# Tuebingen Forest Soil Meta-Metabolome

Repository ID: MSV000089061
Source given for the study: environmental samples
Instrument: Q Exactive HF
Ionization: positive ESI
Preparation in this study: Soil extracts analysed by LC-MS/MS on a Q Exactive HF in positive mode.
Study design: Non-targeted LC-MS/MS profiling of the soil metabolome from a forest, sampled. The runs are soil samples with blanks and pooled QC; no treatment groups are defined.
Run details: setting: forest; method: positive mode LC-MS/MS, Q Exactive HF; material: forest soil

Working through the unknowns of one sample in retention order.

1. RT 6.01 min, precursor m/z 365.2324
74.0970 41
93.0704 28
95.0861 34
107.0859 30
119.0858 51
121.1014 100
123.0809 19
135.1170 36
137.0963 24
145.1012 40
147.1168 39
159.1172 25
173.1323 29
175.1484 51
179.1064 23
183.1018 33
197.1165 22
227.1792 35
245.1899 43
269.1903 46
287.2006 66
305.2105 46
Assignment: Likely formula C21H32O5 ([M+H]+, ion C21H33O5+). Confidence 0.82.
Fragment ions: 93.0704: C7H9+; 95.0861: C7H11+; 107.0859: C8H11+; 119.0858: C9H11+; 123.0809: C8H11O+; 135.1170: C10H15+; 137.0963: C9H13O+; 145.1012: C11H13+; 147.1168: C11H15+; 159.1172: C12H15+; 173.1323: C13H17+; 175.1484: C13H19+; 179.1064: C11H15O2+; 183.1018: C10H15O3+; 227.1792: C17H23+; 245.1899: C17H25O+; 269.1903: C19H25O+ (loss of C2H8O4); 287.2006: C19H27O2+ (loss of C2H6O3)

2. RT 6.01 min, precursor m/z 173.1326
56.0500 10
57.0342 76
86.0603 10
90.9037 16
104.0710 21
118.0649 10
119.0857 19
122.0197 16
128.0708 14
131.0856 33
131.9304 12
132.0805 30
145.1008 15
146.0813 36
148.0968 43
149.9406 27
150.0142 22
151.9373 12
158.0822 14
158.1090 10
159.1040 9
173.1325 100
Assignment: The ion is C13H17+. This scan alone may not settle the call. Much of the strong signal is not assigned to this ion.

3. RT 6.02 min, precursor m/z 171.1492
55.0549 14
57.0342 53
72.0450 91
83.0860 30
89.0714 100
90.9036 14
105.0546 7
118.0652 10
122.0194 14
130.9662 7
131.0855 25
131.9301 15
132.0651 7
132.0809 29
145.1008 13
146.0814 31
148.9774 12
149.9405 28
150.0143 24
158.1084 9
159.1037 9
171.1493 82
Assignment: Likely formula C9H18N2O ([M+H]+, ion C9H19N2O+). Confidence 0.90.
Fragment ions: 55.0549: C4H7+; 57.0342: C3H5O+; 72.0450: C3H6NO+ (loss of C6H13N); 83.0860: C6H11+ (loss of C3H8N2O); 89.0714: C3H9N2O+ (loss of C6H10); 171.1493: precursor

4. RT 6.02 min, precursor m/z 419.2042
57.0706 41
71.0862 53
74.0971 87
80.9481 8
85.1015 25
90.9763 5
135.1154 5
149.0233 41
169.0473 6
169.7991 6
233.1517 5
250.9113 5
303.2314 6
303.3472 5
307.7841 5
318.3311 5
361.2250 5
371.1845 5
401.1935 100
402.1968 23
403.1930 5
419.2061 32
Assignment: Best ion formula, uncertain: C21H32NaO7+. This scan alone may not settle the call. Confidence 0.82.
Fragment ions: 57.0706: C4H9+; 71.0862: C5H11+; 85.1015: C6H13+; 149.0233: C8H5O3+; 169.0473: C6H10NaO4+; 233.1517: C13H22NaO2+; 371.1845: C20H28NaO5+ (loss of CH4O2); 401.1935: C21H30NaO6+ (loss of H2O); 419.2061: precursor

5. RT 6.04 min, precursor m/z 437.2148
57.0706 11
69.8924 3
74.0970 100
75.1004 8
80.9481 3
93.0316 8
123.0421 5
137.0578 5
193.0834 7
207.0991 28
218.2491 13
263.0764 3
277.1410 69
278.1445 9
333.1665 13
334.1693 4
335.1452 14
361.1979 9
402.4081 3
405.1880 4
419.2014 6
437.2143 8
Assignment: Best ion formula, uncertain: C21H34NaO8+. Another ion of the same compound would help confirm this.

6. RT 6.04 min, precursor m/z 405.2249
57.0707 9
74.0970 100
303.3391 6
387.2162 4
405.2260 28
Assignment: The ion is C21H34NaO6+. This scan alone may not settle the call. Much of the strong signal is not assigned to this ion.

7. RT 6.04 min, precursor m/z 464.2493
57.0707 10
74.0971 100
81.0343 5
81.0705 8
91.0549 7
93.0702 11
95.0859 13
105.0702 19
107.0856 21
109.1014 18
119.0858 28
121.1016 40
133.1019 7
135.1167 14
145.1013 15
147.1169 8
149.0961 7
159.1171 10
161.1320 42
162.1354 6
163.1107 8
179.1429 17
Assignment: Best ion formula, uncertain: C21H38NO10+. Confidence 0.79.
Fragment ions: 57.0707: C4H9+; 81.0343: C5H5O+; 81.0705: C6H9+; 91.0549: C7H7+; 93.0702: C7H9+; 95.0859: C7H11+; 105.0702: C8H9+; 107.0856: C8H11+; 109.1014: C8H13+; 119.0858: C9H11+; 135.1167: C10H15+; 145.1013: C11H13+; 147.1169: C11H15+; 149.0961: C10H13O+; 159.1171: C12H15+; 161.1320: C12H17+; 179.1429: C12H19O+

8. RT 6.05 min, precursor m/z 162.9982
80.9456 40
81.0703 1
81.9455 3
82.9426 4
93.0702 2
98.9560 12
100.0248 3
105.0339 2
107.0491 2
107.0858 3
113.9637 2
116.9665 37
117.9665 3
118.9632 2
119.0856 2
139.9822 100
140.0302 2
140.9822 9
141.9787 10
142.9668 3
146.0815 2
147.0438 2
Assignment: Likely inorganic or metal-containing ion. Confidence 0.80.

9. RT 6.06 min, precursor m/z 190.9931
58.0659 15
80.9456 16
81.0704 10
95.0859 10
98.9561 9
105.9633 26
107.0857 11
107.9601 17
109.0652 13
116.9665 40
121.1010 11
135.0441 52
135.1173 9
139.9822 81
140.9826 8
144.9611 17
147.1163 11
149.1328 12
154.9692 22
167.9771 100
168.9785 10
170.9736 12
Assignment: Likely inorganic or metal-containing ion. Confidence 0.80.

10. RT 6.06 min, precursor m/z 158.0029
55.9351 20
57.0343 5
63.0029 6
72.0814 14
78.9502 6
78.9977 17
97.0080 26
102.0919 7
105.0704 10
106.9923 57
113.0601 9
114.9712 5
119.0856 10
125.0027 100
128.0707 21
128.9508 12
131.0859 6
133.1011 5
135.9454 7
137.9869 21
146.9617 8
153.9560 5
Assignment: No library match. No formula scored well.

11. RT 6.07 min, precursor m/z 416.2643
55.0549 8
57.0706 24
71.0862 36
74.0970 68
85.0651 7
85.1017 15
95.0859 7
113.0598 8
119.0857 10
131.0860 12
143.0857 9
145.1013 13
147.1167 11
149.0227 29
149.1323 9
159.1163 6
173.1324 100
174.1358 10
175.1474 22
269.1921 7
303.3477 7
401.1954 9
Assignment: Best ion formula, uncertain: C21H38NO7+. The call may need more than this one scan. Confidence 0.64.
Fragment ions: 55.0549: C4H7+; 57.0706: C4H9+; 71.0862: C5H11+; 85.0651: C5H9O+; 85.1017: C6H13+; 95.0859: C7H11+; 113.0598: C6H9O2+; 119.0857: C9H11+; 131.0860: C10H11+; 143.0857: C11H11+; 145.1013: C11H13+; 147.1167: C11H15+; 149.0227: C8H5O3+; 149.1323: C11H17+; 159.1163: C12H15+; 173.1324: C13H17+

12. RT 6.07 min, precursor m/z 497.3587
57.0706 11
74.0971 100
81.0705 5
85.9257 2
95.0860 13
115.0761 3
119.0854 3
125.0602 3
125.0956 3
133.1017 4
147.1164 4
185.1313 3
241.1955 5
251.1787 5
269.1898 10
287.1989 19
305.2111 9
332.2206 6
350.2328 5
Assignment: Best ion formula, uncertain: C27H49N2O6+. Another ion of the same compound would help confirm this. Confidence 0.70.
Fragment ions: 57.0706: C4H9+; 74.0971: C4H12N+; 81.0705: C6H9+; 95.0860: C7H11+; 241.1955: C18H25+; 269.1898: C19H25O+; 305.2111: C19H29O3+; 350.2328: C20H32NO4+

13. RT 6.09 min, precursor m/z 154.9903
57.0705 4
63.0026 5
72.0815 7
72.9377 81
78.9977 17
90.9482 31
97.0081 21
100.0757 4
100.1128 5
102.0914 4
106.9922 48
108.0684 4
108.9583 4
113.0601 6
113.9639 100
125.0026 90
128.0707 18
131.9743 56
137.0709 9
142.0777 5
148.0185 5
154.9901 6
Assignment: Probably not a sample metabolite as such: iron adduct ion, FeC4H7N2O+. Confidence 0.90.

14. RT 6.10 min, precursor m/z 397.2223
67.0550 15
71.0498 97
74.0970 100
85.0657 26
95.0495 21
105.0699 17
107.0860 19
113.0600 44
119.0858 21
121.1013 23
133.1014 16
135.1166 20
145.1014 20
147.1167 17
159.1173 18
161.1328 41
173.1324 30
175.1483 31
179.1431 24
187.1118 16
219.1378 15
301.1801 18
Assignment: Best ion formula, uncertain: C21H33O7+. The call may need more than this one scan. Confidence 0.64.
Fragment ions: 67.0550: C5H7+; 71.0498: C4H7O+; 85.0657: C5H9O+; 95.0495: C6H7O+; 105.0699: C8H9+; 107.0860: C8H11+; 113.0600: C6H9O2+; 119.0858: C9H11+; 135.1166: C10H15+; 145.1014: C11H13+; 147.1167: C11H15+; 159.1173: C12H15+; 161.1328: C12H17+; 173.1324: C13H17+; 175.1483: C13H19+; 179.1431: C12H19O+; 187.1118: C13H15O+; 219.1378: C14H19O2+; 301.1801: C19H25O3+ (loss of C2H8O4)

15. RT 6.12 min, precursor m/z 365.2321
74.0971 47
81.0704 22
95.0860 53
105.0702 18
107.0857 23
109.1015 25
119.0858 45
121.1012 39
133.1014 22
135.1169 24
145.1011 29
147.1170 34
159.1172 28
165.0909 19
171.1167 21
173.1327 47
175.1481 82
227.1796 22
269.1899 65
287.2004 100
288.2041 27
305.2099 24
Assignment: Likely formula C21H32O5 ([M+H]+, ion C21H33O5+). Confidence 0.84.
Fragment ions: 81.0704: C6H9+; 95.0860: C7H11+; 105.0702: C8H9+; 107.0857: C8H11+; 109.1015: C8H13+; 119.0858: C9H11+; 135.1169: C10H15+; 145.1011: C11H13+; 147.1170: C11H15+; 159.1172: C12H15+; 165.0909: C10H13O2+; 171.1167: C13H15+; 173.1327: C13H17+; 175.1481: C13H19+; 227.1796: C17H23+; 269.1899: C19H25O+ (loss of C2H8O4); 287.2004: C19H27O2+ (loss of C2H6O3)

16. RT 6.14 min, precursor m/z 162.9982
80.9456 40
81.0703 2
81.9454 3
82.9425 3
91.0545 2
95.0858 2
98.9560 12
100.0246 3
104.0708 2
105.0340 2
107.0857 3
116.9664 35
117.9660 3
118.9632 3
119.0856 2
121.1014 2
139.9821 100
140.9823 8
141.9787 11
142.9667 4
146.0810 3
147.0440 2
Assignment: Likely inorganic or metal-containing ion. Confidence 0.80.

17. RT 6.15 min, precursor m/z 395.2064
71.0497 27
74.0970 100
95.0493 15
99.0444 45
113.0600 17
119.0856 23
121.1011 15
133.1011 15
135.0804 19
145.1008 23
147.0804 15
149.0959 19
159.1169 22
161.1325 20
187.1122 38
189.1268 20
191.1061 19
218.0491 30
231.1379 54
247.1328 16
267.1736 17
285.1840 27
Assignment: Best ion formula, uncertain: C21H31O7+. Confidence 0.60.
Fragment ions: 71.0497: C4H7O+; 95.0493: C6H7O+; 99.0444: C5H7O2+; 113.0600: C6H9O2+; 119.0856: C9H11+; 135.0804: C9H11O+; 145.1008: C11H13+; 147.0804: C10H11O+; 149.0959: C10H13O+; 159.1169: C12H15+; 161.1325: C12H17+; 187.1122: C13H15O+; 189.1268: C13H17O+; 191.1061: C12H15O2+; 231.1379: C15H19O2+; 247.1328: C15H19O3+

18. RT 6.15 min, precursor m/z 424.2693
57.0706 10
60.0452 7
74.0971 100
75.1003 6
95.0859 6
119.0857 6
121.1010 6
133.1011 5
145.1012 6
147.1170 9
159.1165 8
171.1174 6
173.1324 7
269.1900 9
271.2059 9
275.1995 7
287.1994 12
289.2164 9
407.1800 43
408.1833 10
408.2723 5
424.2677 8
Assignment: Best ion formula, uncertain: C23H38NO6+. Confidence 0.57.
Fragment ions: 57.0706: C4H9+; 95.0859: C7H11+; 119.0857: C9H11+; 145.1012: C11H13+; 147.1170: C11H15+; 159.1165: C12H15+; 171.1174: C13H15+; 173.1324: C13H17+; 271.2059: C19H27O+; 289.2164: C19H29O2+; 424.2677: precursor

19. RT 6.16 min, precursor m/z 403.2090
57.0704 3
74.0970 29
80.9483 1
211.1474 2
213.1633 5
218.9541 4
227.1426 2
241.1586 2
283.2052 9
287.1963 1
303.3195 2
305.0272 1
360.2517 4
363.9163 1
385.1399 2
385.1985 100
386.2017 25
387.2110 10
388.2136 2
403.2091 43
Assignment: Likely formula C21H32O6 ([M+Na]+, ion C21H32NaO6+). Confidence 0.72.
Fragment ions: 213.1633: C16H21+; 385.1985: C21H30NaO5+ (loss of H2O); 403.2091: precursor

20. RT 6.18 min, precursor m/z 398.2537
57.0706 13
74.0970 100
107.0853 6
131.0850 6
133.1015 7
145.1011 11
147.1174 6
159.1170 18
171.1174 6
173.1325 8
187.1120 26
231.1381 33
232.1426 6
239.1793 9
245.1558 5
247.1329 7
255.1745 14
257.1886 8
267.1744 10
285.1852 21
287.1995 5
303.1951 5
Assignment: Best ion formula, uncertain: C21H36NO6+. Confidence 0.64.
Fragment ions: 57.0706: C4H9+; 107.0853: C8H11+; 131.0850: C10H11+; 145.1011: C11H13+; 147.1174: C11H15+; 159.1170: C12H15+; 171.1174: C13H15+; 173.1325: C13H17+; 187.1120: C13H15O+; 239.1793: C18H23+; 255.1745: C18H23O+; 267.1744: C19H23O+; 285.1852: C19H25O2+; 303.1951: C19H27O3+ (loss of C2H9NO3)

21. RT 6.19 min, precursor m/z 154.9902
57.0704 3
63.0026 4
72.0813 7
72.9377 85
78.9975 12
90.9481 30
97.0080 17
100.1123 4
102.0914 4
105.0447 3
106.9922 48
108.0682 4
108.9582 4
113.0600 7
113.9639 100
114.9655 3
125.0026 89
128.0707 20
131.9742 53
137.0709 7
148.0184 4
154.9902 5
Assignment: Probably not a sample metabolite as such: iron adduct ion, FeC4H7N2O+. Confidence 0.90.

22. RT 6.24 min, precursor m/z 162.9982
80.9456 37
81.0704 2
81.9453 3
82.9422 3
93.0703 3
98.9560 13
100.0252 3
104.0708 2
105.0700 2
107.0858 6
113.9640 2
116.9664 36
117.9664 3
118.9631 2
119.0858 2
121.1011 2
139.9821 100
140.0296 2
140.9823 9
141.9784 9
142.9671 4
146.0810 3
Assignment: Likely inorganic or metal-containing ion. Confidence 0.80.
